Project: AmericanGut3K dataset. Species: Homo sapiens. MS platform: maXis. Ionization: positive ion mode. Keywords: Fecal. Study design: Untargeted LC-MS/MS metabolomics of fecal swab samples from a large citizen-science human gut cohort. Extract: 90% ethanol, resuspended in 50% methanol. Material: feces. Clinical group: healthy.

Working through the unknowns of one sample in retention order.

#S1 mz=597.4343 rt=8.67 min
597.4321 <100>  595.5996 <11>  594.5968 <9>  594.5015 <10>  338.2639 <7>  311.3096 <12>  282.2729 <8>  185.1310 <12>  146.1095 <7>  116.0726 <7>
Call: Tentative composition C32H62NaO8+. Another ion of the same compound would help confirm this.

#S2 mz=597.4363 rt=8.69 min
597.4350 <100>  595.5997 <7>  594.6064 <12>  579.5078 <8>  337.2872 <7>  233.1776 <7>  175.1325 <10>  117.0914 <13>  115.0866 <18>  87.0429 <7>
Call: Tentative composition C32H62NaO8+. Another ion of the same compound would help confirm this.

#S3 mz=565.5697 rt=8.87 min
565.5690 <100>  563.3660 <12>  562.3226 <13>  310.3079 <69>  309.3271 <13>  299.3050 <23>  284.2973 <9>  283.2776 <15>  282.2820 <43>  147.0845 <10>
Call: Tentative composition C36H73N2O2+. This scan alone may not settle the call.

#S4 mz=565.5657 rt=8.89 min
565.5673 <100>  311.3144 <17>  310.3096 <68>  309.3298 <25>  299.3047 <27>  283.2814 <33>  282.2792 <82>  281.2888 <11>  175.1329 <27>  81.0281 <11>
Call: Tentative composition C36H73N2O2+.

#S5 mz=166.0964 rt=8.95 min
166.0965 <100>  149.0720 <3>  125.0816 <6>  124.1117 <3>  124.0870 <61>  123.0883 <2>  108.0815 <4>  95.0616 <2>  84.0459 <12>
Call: C8H12N3O+; most likely C8H11N3O as [M+H]+. No structure assigned. This scan alone may not settle the call. Confidence 0.76.
Peak formulas, by exact mass: 166.0965: C8H12N3O+ (precursor); 124.0870: C6H10N3+ (C2H2O lost); 108.0815: C7H10N+ (CH2N2O lost)

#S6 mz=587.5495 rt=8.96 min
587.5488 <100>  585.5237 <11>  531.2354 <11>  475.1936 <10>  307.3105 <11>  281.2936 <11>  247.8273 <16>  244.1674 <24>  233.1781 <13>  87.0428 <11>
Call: Tentative composition C36H72N2NaO2+. Another ion of the same compound would help confirm this.

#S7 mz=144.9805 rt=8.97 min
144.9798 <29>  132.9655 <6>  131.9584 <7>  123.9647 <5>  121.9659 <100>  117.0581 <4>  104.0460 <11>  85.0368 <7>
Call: Reads as inorganic or metal-containing ion. Confidence 0.80.

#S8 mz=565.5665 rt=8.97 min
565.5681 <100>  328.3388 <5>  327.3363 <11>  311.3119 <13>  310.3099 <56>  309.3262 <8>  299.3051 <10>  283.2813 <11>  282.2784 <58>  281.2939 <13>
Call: Likely N-[2-(hexadecanoylamino)ethyl]octadecanamide, CCCCCCCCCCCCCCCCCC(=O)NCCNC(=O)CCCCCCCCCCCCCCC or a close isomer (C36H72N2O2, [M+H]+). Confidence 0.72.
Structure candidates for C36H72N2O2 [M+H]+, most likely first: N-[2-(hexadecanoylamino)ethyl]octadecanamide, CCCCCCCCCCCCCCCCCC(=O)NCCNC(=O)CCCCCCCCCCCCCCC: 0.72; something else: 0.28
Peak formulas, by exact mass: 565.5681: C36H73N2O2+ (precursor); 327.3363: C20H43N2O+; 310.3099: C20H40NO+; 309.3262: C20H41N2+; 299.3051: C18H39N2O+; 282.2784: C18H36NO+; 281.2939: C18H37N2+

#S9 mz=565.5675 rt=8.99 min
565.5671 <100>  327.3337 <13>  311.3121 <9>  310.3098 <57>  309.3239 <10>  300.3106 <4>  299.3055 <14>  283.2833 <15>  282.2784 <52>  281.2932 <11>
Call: Likely N-[2-(hexadecanoylamino)ethyl]octadecanamide, CCCCCCCCCCCCCCCCCC(=O)NCCNC(=O)CCCCCCCCCCCCCCC or a close isomer (C36H72N2O2, [M+H]+). Confidence 0.73.
Structure candidates for C36H72N2O2 [M+H]+, most likely first: N-[2-(hexadecanoylamino)ethyl]octadecanamide, CCCCCCCCCCCCCCCCCC(=O)NCCNC(=O)CCCCCCCCCCCCCCC: 0.73; something else: 0.27
Peak formulas, by exact mass: 565.5671: C36H73N2O2+ (precursor); 310.3098: C20H40NO+; 309.3239: C20H41N2+; 299.3055: C18H39N2O+; 282.2784: C18H36NO+; 281.2932: C18H37N2+

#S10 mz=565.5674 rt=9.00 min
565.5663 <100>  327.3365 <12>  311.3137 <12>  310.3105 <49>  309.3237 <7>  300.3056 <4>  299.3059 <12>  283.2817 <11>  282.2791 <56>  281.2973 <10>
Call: Likely N-[2-(hexadecanoylamino)ethyl]octadecanamide, CCCCCCCCCCCCCCCCCC(=O)NCCNC(=O)CCCCCCCCCCCCCCC or a close isomer (C36H72N2O2, [M+H]+). This scan alone may not settle the call. Confidence 0.74.
Structure candidates for C36H72N2O2 [M+H]+, most likely first: N-[2-(hexadecanoylamino)ethyl]octadecanamide, CCCCCCCCCCCCCCCCCC(=O)NCCNC(=O)CCCCCCCCCCCCCCC: 0.74; something else: 0.26
Peak formulas, by exact mass: 565.5663: C36H73N2O2+ (precursor); 327.3365: C20H43N2O+; 310.3105: C20H40NO+; 299.3059: C18H39N2O+; 282.2791: C18H36NO+

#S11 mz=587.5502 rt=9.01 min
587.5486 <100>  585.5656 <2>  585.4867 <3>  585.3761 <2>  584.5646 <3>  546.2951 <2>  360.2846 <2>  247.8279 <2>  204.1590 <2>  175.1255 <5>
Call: Tentative composition C36H72N2NaO2+. Another ion of the same compound would help confirm this.

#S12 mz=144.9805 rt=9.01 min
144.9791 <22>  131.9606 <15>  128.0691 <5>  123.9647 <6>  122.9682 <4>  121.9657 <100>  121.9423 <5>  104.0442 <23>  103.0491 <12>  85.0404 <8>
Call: Tentative composition C2H7ClO3P+. This scan alone may not settle the call. Much of the strong signal is not assigned to this ion.

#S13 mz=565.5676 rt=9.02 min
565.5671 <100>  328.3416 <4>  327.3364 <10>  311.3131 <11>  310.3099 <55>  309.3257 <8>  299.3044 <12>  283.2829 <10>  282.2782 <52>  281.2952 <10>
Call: Likely N-[2-(hexadecanoylamino)ethyl]octadecanamide, CCCCCCCCCCCCCCCCCC(=O)NCCNC(=O)CCCCCCCCCCCCCCC or a close isomer (C36H72N2O2, [M+H]+). Class: Fatty Acyls. Confidence 0.73.
Structure candidates for C36H72N2O2 [M+H]+, most likely first: N-[2-(hexadecanoylamino)ethyl]octadecanamide, CCCCCCCCCCCCCCCCCC(=O)NCCNC(=O)CCCCCCCCCCCCCCC: 0.73; something else: 0.27
Peak formulas, by exact mass: 565.5671: C36H73N2O2+ (precursor); 327.3364: C20H43N2O+; 310.3099: C20H40NO+; 309.3257: C20H41N2+; 299.3044: C18H39N2O+; 282.2782: C18H36NO+; 281.2952: C18H37N2+

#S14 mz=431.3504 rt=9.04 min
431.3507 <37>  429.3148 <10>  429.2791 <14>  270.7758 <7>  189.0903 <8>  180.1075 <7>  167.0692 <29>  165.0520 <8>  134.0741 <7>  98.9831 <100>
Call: Composition C28H47O3+; not identified further. This scan alone may not settle the call. Much of the strong signal is not assigned to this ion.

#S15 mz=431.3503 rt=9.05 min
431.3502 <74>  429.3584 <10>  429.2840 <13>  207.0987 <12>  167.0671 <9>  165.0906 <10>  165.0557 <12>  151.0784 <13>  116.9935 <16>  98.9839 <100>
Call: Tentative composition C28H47O3+. This scan alone may not settle the call. Much of the strong signal is not assigned to this ion.

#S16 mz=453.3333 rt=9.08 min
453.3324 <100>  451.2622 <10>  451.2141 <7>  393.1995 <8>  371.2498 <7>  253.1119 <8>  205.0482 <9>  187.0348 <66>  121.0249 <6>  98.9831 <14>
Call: Tentative composition C30H45O3+. This scan alone may not settle the call.

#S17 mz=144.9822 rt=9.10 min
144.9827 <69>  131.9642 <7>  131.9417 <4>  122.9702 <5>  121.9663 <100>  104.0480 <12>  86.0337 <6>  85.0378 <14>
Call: Reads as inorganic or metal-containing ion. Confidence 0.80.

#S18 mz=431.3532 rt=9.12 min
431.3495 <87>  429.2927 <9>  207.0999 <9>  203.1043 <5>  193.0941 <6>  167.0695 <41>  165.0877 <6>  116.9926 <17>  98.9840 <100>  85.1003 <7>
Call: Composition C28H47O3+; not identified further. This scan alone may not settle the call.

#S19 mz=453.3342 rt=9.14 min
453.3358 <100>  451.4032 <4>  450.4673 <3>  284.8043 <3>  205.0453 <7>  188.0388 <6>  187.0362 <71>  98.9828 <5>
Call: Tentative composition C30H45O3+. This scan alone may not settle the call.

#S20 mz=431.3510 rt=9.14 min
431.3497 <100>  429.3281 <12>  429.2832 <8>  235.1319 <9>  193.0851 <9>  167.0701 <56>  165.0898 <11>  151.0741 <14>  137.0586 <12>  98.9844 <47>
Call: Tentative composition C28H47O3+. This scan alone may not settle the call. Confidence 0.86.
Peak formulas, by exact mass: 431.3497: C28H47O3+ (precursor); 235.1319: C14H19O3+; 193.0851: C11H13O3+; 167.0701: C9H11O3+; 165.0898: C10H13O2+; 151.0741: C9H11O2+; 137.0586: C8H9O2+

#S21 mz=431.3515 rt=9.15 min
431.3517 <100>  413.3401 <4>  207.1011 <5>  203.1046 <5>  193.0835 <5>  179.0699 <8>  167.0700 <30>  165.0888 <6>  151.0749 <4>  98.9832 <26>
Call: Tentative composition C28H47O3+. This scan alone may not settle the call.

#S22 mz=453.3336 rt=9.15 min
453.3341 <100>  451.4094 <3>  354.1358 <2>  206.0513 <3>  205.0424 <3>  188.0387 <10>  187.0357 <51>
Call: Tentative composition C30H45O3+. This scan alone may not settle the call.

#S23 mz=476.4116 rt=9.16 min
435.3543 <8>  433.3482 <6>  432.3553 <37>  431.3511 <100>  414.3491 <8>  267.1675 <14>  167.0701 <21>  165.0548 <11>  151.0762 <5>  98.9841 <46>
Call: Tentative composition C30H54NO3+. This scan alone may not settle the call. Confidence 0.80.
Peak formulas, by exact mass: 431.3511: C28H47O3+ (C2H7N lost); 167.0701: C9H11O3+; 165.0548: C9H9O3+

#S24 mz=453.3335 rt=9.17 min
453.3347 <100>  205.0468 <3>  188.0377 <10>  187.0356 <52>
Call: Tentative composition C30H45O3+. This scan alone may not settle the call.

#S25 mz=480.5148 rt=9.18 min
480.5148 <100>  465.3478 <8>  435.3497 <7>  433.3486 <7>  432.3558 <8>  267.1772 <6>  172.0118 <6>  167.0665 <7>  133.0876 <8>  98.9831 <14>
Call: Tentative composition C32H66NO+. This scan alone may not settle the call.

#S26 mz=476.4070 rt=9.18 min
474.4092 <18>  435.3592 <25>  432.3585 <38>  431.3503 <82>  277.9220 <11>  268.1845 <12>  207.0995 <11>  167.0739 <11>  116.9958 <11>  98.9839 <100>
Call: Tentative composition C30H54NO3+. This scan alone may not settle the call. Much of the strong signal is not assigned to this ion.

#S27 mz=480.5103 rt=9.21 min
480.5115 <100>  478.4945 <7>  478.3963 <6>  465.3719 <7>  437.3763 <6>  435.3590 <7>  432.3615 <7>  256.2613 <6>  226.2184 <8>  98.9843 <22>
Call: Tentative composition C32H66NO+. This scan alone may not settle the call.

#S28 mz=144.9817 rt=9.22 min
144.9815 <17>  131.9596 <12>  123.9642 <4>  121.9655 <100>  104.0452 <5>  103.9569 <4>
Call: Reads as inorganic or metal-containing ion. Confidence 0.80.

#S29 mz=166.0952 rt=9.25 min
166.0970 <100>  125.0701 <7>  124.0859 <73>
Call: C8H12N3O+; most likely C8H11N3O as [M+H]+. No structure assigned. Confidence 0.89.
Structure candidates for C8H11N3O [M+H]+, most likely first: CC(=O)Nc1ccc(C)c(N)n1 (in silico): 0.08; CC(=O)Nc1cc(C)cc(N)n1 (in silico): 0.04; CC(=O)Nc1nc(N)ccc1C (in silico): 0.03; something else: 0.85
Peak formulas, by exact mass: 166.0970: C8H12N3O+ (precursor); 125.0701: C6H9N2O+ (C2H3N lost); 124.0859: C6H10N3+ (C2H2O lost)

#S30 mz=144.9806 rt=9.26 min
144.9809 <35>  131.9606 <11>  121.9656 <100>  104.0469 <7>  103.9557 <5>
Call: Tentative composition C2H7ClO3P+. This scan alone may not settle the call. Much of the strong signal is not assigned to this ion.

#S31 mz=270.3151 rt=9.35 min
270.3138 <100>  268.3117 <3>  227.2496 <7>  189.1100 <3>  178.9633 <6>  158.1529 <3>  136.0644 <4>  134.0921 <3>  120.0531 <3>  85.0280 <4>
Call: Tentative composition C18H40N+.

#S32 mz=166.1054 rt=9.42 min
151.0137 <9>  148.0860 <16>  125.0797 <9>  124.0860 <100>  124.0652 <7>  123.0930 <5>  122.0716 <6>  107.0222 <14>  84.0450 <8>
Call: No confident formula. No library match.

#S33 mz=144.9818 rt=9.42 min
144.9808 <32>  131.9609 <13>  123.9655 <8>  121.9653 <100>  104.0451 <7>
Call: Reads as inorganic or metal-containing ion. Confidence 0.80.

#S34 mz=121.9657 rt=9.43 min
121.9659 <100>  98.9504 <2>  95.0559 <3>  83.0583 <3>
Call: Reads as inorganic or metal-containing ion. This scan alone may not settle the call. Confidence 0.66.
